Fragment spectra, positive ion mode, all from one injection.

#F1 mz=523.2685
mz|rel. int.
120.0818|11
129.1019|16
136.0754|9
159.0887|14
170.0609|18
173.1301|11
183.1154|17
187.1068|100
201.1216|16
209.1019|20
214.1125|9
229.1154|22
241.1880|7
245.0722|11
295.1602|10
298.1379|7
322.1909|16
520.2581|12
Fragments with one fitting formula: 136.0754 C8H10NO+, 129.1019 C6H13N2O+. RT 3.5 min.

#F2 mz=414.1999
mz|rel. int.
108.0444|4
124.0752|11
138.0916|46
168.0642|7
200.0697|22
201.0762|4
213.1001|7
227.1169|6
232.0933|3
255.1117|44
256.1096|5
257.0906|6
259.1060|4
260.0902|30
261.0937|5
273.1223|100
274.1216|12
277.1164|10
Ion formula probably C22H28N3O5+. This scan alone may not settle the call. RT 3.5 min.
Peak assignments: m/z 124.0752 C7H10NO+; m/z 138.0916 C8H12NO+; m/z 168.0642 C8H10NO3+; m/z 200.0697 C12H10NO2+; m/z 227.1169 C14H15N2O+; m/z 255.1117 C15H15N2O2+; m/z 257.0906 C14H13N2O3+; m/z 260.0902 C14H14NO4+; m/z 273.1223 C15H17N2O3+; m/z 274.1216 C19H16NO+; m/z 277.1164 C14H17N2O4+

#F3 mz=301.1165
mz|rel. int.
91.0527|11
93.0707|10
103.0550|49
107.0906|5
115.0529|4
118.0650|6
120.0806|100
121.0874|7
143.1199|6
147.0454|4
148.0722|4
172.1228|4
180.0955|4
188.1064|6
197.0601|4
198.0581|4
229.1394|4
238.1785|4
Ion C16H17N2O4+, likely [M+H]+ of C16H16N2O4; structure open. RT 3.5 min.
Peak assignments: m/z 115.0529 C9H7+; m/z 118.0650 C8H8N+; m/z 120.0806 C8H10N+; m/z 188.1064 C12H14NO+

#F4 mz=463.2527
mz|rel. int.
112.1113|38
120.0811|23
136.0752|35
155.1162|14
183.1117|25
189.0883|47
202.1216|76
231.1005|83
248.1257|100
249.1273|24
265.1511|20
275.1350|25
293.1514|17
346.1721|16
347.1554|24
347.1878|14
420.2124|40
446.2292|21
Ion C23H35N4O6+, likely [M+H]+ of C23H34N4O6; structure open. RT 3.5 min.
Peak assignments: m/z 112.1113 C7H14N+; m/z 120.0811 C8H10N+; m/z 136.0752 C8H10NO+; m/z 183.1117 C9H15N2O2+; m/z 189.0883 C10H11N3O+•; m/z 202.1216 C13H16NO+; m/z 231.1005 C14H15O3+; m/z 275.1350 C10H19N4O5+; m/z 293.1514 C20H21O2+; m/z 420.2124 C21H30N3O6+

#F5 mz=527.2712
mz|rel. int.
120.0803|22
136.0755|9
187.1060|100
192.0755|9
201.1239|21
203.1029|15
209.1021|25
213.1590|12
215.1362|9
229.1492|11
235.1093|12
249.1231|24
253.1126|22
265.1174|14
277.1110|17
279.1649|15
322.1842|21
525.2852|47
Fragments with one fitting formula: 136.0755 C8H10NO+, 120.0803 C8H10N+. RT 3.4 min.

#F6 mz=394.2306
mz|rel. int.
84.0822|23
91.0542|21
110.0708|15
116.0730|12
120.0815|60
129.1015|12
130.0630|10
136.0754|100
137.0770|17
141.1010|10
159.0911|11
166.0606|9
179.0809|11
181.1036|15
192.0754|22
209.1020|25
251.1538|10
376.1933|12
Ion formula probably C20H32N3O5+. RT 3.4 min.
Ranked candidates for C20H31N3O5 [M+H]+: 0.05 Tyr-Val-Leu, CC(C)CC(NC(=O)C(NC(=O)C(N)Cc1ccc(O)cc1)C(C)C)C(=O)O; 0.04 Tyr-Leu-Val, CC(C)CC(NC(=O)C(N)Cc1ccc(O)cc1)C(=O)NC(C(=O)O)C(C)C; 0.04 Tyr-Val-Ile, CCC(C)C(NC(=O)C(NC(=O)C(N)Cc1ccc(O)cc1)C(C)C)C(=O)O; 0.87 not listed
Peak assignments: m/z 91.0542 C7H7+; m/z 110.0708 C5H8N3+; m/z 129.1015 C6H13N2O+; m/z 136.0754 C8H10NO+; m/z 141.1010 C7H13N2O+; m/z 159.0911 C10H11N2+; m/z 166.0606 C7H8N3O2+; m/z 179.0809 C9H11N2O2+; m/z 192.0754 C9H10N3O2+; m/z 251.1538 C17H19N2+

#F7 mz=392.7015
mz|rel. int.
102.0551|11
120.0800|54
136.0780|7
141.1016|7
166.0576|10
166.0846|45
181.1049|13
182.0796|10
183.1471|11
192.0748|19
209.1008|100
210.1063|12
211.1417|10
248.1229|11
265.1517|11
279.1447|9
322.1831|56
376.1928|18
Fragments with one fitting formula: 141.1016 C7H13N2O+, 120.0800 C8H10N+, 102.0551 C4H8NO2+. RT 3.5 min.

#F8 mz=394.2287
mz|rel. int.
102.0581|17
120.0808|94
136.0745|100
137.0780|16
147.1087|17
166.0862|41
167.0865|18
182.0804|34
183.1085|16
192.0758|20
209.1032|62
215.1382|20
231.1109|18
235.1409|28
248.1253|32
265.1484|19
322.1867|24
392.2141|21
Fragments with one fitting formula: 166.0862 C9H12NO2+, 120.0808 C8H10N+. RT 3.5 min.

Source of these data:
Organisms in the study include: Homo sapiens, Bacteria
MS platform: Orbitrap Fusion
Preparation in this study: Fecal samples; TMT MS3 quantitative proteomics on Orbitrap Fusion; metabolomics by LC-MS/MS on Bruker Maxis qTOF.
Project: UC Severity Multiomics MSV000082094
